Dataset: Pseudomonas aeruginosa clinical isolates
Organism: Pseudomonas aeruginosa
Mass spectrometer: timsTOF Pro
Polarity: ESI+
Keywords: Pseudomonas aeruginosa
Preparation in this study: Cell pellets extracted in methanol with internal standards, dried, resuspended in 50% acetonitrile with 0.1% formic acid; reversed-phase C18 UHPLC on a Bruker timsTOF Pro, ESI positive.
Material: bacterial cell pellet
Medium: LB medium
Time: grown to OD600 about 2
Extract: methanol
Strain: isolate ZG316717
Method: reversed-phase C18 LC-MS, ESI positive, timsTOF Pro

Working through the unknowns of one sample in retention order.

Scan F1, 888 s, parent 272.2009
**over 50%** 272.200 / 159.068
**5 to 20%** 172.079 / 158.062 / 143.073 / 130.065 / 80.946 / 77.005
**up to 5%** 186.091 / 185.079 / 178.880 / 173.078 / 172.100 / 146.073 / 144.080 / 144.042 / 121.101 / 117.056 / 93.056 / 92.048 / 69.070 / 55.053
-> [M+H]+ of C18H25NO; a weak lead is 2-Nonylquinolin-4(1h)-One, CCCCCCCCCc1cc(=O)c2ccccc2[nH]1 or something close to it. This scan alone may not settle the call.
Fragment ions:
  m/z 272.200 precursor
  m/z 186.091 C12H12NO+ loss of C6H14
  m/z 159.068 C10H9NO+•
  m/z 130.065 C9H8N+
  m/z 121.101 C9H13+
  m/z 69.070 C5H9+
Chance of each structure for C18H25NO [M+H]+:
  2-Nonylquinolin-4(1h)-One, CCCCCCCCCc1cc(=O)c2ccccc2[nH]1: 0.37
  none of these: 0.63

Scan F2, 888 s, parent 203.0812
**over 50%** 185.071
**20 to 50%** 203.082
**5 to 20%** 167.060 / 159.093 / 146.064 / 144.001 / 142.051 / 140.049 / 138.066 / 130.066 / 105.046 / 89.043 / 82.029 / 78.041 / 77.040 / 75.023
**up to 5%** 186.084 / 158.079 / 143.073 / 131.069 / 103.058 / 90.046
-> Tentatively Vasicinone, O=c1c2ccccc2nc2n1CCC2O (C11H10N2O2, [M+H]+).
Fragment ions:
  m/z 203.082 precursor
  m/z 185.071 C11H9N2O+ loss of H2O
  m/z 167.060 C11H7N2+ loss of 2 H2O
  m/z 140.049 C10H6N+ loss of CH5NO2
  m/z 82.029 C4H4NO+
Chance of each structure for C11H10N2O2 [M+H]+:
  Vasicinone, O=c1c2ccccc2nc2n1CCC2O: 0.58
  none of these: 0.42

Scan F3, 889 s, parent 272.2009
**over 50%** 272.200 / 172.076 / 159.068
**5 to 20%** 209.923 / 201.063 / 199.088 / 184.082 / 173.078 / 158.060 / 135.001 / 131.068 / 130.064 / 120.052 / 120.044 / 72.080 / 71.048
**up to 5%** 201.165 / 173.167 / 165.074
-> [M+H]+ of C18H25NO; probably 2-Nonylquinolin-4(1h)-One, CCCCCCCCCc1cc(=O)c2ccccc2[nH]1 or a near isomer. This scan alone may not settle the call.
Fragment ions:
  m/z 272.200 precursor
  m/z 172.076 C11H10NO+
  m/z 159.068 C10H9NO+•
  m/z 158.060 C10H8NO+
  m/z 120.044 C7H6NO+
  m/z 72.080 C4H10N+
Chance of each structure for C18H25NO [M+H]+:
  2-Nonylquinolin-4(1h)-One, CCCCCCCCCc1cc(=O)c2ccccc2[nH]1: 0.47
  none of these: 0.53

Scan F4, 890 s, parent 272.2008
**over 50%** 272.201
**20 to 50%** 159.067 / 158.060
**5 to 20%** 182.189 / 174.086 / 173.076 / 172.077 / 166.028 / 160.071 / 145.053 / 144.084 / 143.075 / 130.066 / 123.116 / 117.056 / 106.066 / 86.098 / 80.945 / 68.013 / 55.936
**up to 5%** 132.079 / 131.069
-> Ion C18H26NO+, likely [M+H]+ of C18H25NO; structure open. Likely class: Quinolines and derivatives.
Fragment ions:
  m/z 272.201 precursor
  m/z 172.077 C11H10NO+
  m/z 159.067 C10H9NO+•
  m/z 158.060 C10H8NO+
  m/z 145.053 C9H7NO+•
  m/z 130.066 C9H8N+
  m/z 123.116 C9H15+
  m/z 106.066 C7H8N+
  m/z 68.013 C3H2NO+

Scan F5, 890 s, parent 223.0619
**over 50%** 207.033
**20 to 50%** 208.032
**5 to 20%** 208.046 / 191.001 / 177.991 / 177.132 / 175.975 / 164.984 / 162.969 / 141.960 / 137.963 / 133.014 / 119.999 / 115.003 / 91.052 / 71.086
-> Small ions: 115.003 C4H3O4+.

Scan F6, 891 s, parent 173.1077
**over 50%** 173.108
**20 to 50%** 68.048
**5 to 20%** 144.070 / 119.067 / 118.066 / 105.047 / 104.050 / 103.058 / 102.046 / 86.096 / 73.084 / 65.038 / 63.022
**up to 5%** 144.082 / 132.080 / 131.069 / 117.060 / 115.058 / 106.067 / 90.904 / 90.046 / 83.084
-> Composition C11H13N2+; not identified further. This scan alone may not settle the call.

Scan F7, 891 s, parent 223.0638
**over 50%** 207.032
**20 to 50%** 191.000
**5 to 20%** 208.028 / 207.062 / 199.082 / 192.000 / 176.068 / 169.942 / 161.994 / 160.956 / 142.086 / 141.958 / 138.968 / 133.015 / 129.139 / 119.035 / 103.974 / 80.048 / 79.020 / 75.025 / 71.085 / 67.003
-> Ion formula probably C9H19S3+. This scan alone may not settle the call.

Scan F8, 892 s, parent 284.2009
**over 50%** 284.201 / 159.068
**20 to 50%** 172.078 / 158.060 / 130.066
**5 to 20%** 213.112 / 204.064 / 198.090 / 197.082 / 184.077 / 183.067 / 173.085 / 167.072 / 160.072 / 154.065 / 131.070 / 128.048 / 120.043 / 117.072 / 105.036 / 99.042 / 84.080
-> Ion C19H26NO+, likely [M+H]+ of C19H25NO; structure open. This scan alone may not settle the call.
Fragment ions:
  m/z 284.201 precursor
  m/z 184.077 C12H10NO+
  m/z 159.068 C10H9NO+•
  m/z 158.060 C10H8NO+
  m/z 154.065 C11H8N+
  m/z 130.066 C9H8N+

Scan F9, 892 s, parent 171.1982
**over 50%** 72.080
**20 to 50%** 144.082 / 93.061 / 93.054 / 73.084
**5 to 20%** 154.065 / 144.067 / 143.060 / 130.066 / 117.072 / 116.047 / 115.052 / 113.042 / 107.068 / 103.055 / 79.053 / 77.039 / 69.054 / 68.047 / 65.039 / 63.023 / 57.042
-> No annotation.

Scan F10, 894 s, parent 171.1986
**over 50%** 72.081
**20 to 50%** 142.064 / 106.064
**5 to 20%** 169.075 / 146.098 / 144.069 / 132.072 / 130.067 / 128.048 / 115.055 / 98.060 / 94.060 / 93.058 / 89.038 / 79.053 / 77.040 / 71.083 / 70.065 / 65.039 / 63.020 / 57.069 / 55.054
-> Not annotated.

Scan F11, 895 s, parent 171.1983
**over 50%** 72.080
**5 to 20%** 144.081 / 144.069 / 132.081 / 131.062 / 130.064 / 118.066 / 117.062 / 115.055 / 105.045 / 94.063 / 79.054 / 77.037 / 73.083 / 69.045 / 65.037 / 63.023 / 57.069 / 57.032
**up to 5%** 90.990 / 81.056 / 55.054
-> Unknown.

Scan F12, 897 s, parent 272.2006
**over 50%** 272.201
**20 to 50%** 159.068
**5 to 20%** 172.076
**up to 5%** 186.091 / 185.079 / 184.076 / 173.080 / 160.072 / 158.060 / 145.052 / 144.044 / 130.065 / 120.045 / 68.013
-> Likely 2-Nonylquinolin-4(1h)-One, CCCCCCCCCc1cc(=O)c2ccccc2[nH]1 (C18H25NO, [M+H]+). Likely class: Quinolines and derivatives.
Fragment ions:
  m/z 272.201 precursor
  m/z 186.091 C12H12NO+ loss of C6H14
  m/z 172.076 C11H10NO+
  m/z 159.068 C10H9NO+•
  m/z 158.060 C10H8NO+
  m/z 144.044 C9H6NO+
  m/z 130.065 C9H8N+
  m/z 120.045 C7H6NO+
Chance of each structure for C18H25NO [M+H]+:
  2-Nonylquinolin-4(1h)-One, CCCCCCCCCc1cc(=O)c2ccccc2[nH]1: 0.75
  none of these: 0.25

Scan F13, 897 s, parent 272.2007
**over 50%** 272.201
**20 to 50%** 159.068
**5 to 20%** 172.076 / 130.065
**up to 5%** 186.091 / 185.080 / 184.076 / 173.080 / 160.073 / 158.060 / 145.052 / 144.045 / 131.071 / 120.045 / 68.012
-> Likely 2-Nonylquinolin-4(1h)-One, CCCCCCCCCc1cc(=O)c2ccccc2[nH]1 (C18H25NO, [M+H]+).
Fragment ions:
  m/z 272.201 precursor
  m/z 186.091 C12H12NO+ loss of C6H14
  m/z 172.076 C11H10NO+
  m/z 159.068 C10H9NO+•
  m/z 158.060 C10H8NO+
  m/z 144.045 C9H6NO+
  m/z 130.065 C9H8N+
  m/z 120.045 C7H6NO+
Chance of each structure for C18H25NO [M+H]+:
  2-Nonylquinolin-4(1h)-One, CCCCCCCCCc1cc(=O)c2ccccc2[nH]1: 0.75
  none of these: 0.25

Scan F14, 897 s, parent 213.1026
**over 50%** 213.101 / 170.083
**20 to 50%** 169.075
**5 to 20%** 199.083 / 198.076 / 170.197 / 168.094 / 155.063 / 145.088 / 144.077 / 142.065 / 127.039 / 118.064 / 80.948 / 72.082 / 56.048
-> [M+H]+ of C13H12N2O; a weak lead is Harmine, COc1ccc2c(c1)[nH]c1c(C)nccc12 or something close to it.

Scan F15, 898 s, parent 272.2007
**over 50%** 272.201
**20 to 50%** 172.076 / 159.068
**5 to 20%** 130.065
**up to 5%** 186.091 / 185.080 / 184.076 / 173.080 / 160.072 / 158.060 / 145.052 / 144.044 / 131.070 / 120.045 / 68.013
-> Likely 2-Nonylquinolin-4(1h)-One, CCCCCCCCCc1cc(=O)c2ccccc2[nH]1 (C18H25NO, [M+H]+).
Fragment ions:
  m/z 272.201 precursor
  m/z 186.091 C12H12NO+ loss of C6H14
  m/z 172.076 C11H10NO+
  m/z 159.068 C10H9NO+•
  m/z 158.060 C10H8NO+
  m/z 144.044 C9H6NO+
  m/z 130.065 C9H8N+
  m/z 120.045 C7H6NO+
Chance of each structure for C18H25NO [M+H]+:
  2-Nonylquinolin-4(1h)-One, CCCCCCCCCc1cc(=O)c2ccccc2[nH]1: 0.75
  none of these: 0.25

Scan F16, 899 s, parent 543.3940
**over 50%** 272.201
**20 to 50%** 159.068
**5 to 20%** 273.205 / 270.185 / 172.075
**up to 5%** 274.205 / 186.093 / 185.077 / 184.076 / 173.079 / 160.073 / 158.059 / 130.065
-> Ion formula probably C36H51N2O2+.
Fragment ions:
  m/z 272.201 C18H26NO+
  m/z 270.185 C18H24NO+
  m/z 172.075 C11H10NO+
  m/z 159.068 C10H9NO+•

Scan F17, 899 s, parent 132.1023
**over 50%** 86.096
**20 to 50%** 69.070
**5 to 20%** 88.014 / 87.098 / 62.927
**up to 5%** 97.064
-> [M+H]+ of C6H13NO2; a weak lead is Isoleucine, CCC(C)C(N)C(=O)O or something close to it.
Fragment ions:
  m/z 97.064 C6H9O+ loss of H2O + NH3
  m/z 86.096 C5H12N+ loss of CH2O2
  m/z 69.070 C5H9+ loss of CH5NO2
Chance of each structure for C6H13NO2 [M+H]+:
  Isoleucine, CCC(C)C(N)C(=O)O: 0.56
  none of these: 0.44

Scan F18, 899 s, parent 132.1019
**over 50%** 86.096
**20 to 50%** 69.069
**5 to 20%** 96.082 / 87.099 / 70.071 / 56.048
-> Ion C6H14NO2+, likely [M+H]+ of C6H13NO2; structure open. This scan alone may not settle the call.
Fragment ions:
  m/z 96.082 C6H10N+ loss of 2 H2O
  m/z 86.096 C5H12N+ loss of CH2O2
Chance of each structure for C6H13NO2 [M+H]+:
  Leucine, CC(C)CC(N)C(=O)O: 0.47
  Isoleucine, CCC(C)C(N)C(=O)O: 0.07
  none of these: 0.46

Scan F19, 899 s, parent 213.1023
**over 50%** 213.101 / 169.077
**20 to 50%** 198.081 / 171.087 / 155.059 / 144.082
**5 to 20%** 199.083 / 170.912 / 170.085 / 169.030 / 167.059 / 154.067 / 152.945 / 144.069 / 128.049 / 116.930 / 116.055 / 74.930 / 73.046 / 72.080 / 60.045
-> Ion C13H13N2O+, likely [M+H]+ of C13H12N2O; structure open.

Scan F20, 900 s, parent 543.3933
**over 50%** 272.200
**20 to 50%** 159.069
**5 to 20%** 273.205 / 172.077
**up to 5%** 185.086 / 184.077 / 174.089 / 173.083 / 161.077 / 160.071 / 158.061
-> Ion formula probably C36H51N2O2+.
Fragment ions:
  m/z 272.200 C18H26NO+
  m/z 172.077 C11H10NO+
  m/z 159.069 C10H9NO+•

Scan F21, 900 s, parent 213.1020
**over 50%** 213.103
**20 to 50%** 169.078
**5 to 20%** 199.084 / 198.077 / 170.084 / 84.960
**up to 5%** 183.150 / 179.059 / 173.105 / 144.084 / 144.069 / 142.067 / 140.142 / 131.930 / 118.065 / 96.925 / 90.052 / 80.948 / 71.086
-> Ion C13H13N2O+, likely [M+H]+ of C13H12N2O; structure open.

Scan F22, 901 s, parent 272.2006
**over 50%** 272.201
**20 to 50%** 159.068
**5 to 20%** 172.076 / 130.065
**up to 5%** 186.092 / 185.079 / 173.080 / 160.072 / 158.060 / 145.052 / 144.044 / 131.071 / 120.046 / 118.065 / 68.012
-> Likely 2-Nonylquinolin-4(1h)-One, CCCCCCCCCc1cc(=O)c2ccccc2[nH]1 (C18H25NO, [M+H]+).
Fragment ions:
  m/z 272.201 precursor
  m/z 186.092 C12H12NO+ loss of C6H14
  m/z 172.076 C11H10NO+
  m/z 159.068 C10H9NO+•
  m/z 158.060 C10H8NO+
  m/z 144.044 C9H6NO+
  m/z 130.065 C9H8N+
Chance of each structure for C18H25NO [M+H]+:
  2-Nonylquinolin-4(1h)-One, CCCCCCCCCc1cc(=O)c2ccccc2[nH]1: 0.75
  none of these: 0.25
